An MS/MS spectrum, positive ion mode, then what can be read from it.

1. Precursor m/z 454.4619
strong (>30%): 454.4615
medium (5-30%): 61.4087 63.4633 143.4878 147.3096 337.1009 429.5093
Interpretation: Ion formula probably C29H60NO2+. This scan alone may not settle the call. Much of the strong signal is not assigned to this ion. The spectrum may be mixed. tR 8.4 min. Energy setting: 30.

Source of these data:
Acquired on: Thermo Orbitrap ID-X Tribrid
Method: positive mode lipidomics, C18
Run type: pooled QC
Sample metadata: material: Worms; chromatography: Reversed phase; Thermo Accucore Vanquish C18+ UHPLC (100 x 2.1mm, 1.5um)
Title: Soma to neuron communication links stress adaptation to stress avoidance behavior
